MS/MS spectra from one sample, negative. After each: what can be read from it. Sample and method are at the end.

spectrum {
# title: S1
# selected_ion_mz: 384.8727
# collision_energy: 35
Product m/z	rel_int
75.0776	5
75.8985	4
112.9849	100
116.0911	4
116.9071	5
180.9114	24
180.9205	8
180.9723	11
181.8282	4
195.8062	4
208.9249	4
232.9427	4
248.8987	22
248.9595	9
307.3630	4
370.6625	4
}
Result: Reads as inorganic or metal-containing ion. The spectrum may be mixed. Elutes at 258 s.

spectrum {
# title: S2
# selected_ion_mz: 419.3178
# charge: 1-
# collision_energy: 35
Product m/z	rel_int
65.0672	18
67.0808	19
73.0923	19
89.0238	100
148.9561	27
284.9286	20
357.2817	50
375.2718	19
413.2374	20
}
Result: Formula candidates: C26H43O4- (35% of fragment height). Elutes at 256 s.

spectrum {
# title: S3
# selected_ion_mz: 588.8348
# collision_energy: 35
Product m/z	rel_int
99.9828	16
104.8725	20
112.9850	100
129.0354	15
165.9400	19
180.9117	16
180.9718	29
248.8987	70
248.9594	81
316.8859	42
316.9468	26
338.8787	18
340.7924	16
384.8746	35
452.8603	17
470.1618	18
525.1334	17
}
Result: Reads as inorganic or metal-containing ion. The spectrum may be mixed. Elutes at 255 s.

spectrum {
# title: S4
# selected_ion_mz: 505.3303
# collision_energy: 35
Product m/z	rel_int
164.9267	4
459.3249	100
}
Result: Mass differences fit CH2O2 to 459.3249. The ion is C33H45O4-. A better scan would help confirm this. Elutes at 256 s.

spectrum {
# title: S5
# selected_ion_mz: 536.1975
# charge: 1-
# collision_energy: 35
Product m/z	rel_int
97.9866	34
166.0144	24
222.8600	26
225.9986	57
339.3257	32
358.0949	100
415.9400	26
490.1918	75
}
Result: Mass differences fit CH2O2 to 490.1918. The spectrum may be mixed. Elutes at 253 s.

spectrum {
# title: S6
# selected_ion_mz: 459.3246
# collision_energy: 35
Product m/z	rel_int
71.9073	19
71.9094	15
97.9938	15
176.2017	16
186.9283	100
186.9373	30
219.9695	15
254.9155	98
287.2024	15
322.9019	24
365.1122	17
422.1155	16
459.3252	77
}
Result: Best ion formula, uncertain: C32H43O2-. This ion alone may not settle the call. Some main peaks are unassigned, so the spectrum may be mixed. The spectrum may be mixed. Elutes at 254 s.

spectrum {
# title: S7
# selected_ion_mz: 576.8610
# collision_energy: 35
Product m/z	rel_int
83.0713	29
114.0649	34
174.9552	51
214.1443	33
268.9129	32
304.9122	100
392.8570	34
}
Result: Reads as inorganic or metal-containing ion. Elutes at 259 s.

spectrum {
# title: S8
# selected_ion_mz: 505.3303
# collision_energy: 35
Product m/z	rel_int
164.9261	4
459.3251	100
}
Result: Mass differences fit CH2O2 to 459.3251. Best ion formula, uncertain: C33H45O4-. Elutes at 259 s.

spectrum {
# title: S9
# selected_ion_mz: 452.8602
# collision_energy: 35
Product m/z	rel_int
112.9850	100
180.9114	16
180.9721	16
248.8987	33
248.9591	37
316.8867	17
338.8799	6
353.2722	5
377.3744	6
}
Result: Reads as inorganic or metal-containing ion. The spectrum may be mixed. Elutes at 256 s.

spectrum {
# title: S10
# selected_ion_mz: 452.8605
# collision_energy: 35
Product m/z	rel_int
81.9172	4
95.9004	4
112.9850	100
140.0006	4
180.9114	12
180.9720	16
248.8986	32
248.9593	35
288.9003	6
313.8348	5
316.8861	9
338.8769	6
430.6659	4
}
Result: Reads as inorganic or metal-containing ion. The spectrum may be mixed. Elutes at 252 s.

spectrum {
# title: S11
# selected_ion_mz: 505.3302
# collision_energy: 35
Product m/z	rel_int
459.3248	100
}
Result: Mass differences fit CH2O2 to 459.3248. Best ion formula, uncertain: C33H45O4-. A better scan would help confirm this. Elutes at 253 s.

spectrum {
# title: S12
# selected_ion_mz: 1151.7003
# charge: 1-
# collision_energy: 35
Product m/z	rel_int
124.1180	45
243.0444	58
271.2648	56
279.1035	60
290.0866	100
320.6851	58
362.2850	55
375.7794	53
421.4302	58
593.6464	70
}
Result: Main product ions: 290.0866 C11H16NO8-, 279.1035 C18H15O3-, 271.2648 C17H35O2-. Best ion formula, uncertain: C57H103N2O21-. Elutes at 253 s.
Structure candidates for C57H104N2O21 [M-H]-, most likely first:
  GM3 d18:1/16:0, CCCCCCCCCCCCCC=CC(O)C(COC1OC(CO)C(OC2OC(CO)C(O)C(OC3(C(=O)O)CC(O)C(NC(C)=O)C(C(O)C(O)CO)O3)C2O)C(O)C1O)NC(=O)CCCCCCCCCCCCCCC (0.43)
  not listed (0.57)

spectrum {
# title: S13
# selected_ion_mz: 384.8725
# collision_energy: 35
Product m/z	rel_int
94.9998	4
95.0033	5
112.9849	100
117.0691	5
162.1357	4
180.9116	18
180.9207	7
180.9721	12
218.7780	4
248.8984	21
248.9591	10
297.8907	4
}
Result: Reads as inorganic or metal-containing ion. The spectrum may be mixed. Elutes at 254 s.

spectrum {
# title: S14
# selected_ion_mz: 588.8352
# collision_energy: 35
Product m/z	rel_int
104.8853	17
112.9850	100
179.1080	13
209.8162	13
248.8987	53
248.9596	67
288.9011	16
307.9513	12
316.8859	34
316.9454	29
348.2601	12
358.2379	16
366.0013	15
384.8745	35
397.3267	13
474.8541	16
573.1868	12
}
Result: Reads as inorganic or metal-containing ion. The spectrum may be mixed. Elutes at 258 s.

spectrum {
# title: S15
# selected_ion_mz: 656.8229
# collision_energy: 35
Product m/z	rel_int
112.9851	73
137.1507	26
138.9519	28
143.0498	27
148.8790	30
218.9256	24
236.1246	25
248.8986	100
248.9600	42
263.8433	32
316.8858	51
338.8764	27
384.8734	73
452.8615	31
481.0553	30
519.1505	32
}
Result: Reads as inorganic or metal-containing ion. The spectrum may be mixed. Elutes at 256 s.

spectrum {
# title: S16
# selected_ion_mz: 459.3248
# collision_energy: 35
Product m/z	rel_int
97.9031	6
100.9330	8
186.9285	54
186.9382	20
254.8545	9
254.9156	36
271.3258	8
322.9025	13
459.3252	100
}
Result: Best ion formula, uncertain: C32H43O2-. This ion alone may not settle the call. Some main peaks are unassigned, so the spectrum may be mixed. The spectrum may be mixed. Elutes at 257 s.

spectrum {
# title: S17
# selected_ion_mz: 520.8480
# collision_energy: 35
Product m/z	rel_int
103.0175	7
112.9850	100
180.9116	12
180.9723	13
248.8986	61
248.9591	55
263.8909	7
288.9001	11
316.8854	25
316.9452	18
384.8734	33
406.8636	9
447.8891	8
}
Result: Reads as inorganic or metal-containing ion. The spectrum may be mixed. Elutes at 258 s.

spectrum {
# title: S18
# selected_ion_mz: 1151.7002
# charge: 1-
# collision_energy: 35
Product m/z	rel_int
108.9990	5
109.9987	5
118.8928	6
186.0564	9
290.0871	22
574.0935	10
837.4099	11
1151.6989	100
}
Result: Peaks explained: 290.0871 C11H16NO8-, 186.0564 C11H8NO2-. Best ion formula, uncertain: C57H103N2O21-. Elutes at 252 s.
Structure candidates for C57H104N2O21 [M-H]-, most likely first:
  GM3 d18:1/16:0, CCCCCCCCCCCCCC=CC(O)C(COC1OC(CO)C(OC2OC(CO)C(O)C(OC3(C(=O)O)CC(O)C(NC(C)=O)C(C(O)C(O)CO)O3)C2O)C(O)C1O)NC(=O)CCCCCCCCCCCCCCC (0.39)
  GM3 d20:1/14:0, CCCCCCCCCCCCCCCC=CC(O)C(COC1OC(CO)C(OC2OC(CO)C(O)C(OC3(C(=O)O)CC(O)C(NC(C)=O)C(C(O)C(O)CO)O3)C2O)C(O)C1O)NC(=O)CCCCCCCCCCCCC (0.04)
  not listed (0.57)

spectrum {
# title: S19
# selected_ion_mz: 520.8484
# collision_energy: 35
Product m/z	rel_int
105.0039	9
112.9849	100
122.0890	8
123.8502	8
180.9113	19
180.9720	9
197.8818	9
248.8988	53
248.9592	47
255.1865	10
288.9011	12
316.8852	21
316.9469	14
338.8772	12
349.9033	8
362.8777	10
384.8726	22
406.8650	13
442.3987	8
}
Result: Reads as inorganic or metal-containing ion. The spectrum may be mixed. Elutes at 254 s.

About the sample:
Sample origin: Homo sapiens
Mass spectrometer: Obitrap ID-X Tribrid
Study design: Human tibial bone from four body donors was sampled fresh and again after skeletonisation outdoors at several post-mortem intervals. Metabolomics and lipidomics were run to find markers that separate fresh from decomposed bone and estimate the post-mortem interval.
This injection: method: HILIC, negative ESI, metabolomics; material: tibial bone; time: 2-10 days (fresh, pre-placement); decomposition stage: Fresh; clinical group: deceased body donor
Data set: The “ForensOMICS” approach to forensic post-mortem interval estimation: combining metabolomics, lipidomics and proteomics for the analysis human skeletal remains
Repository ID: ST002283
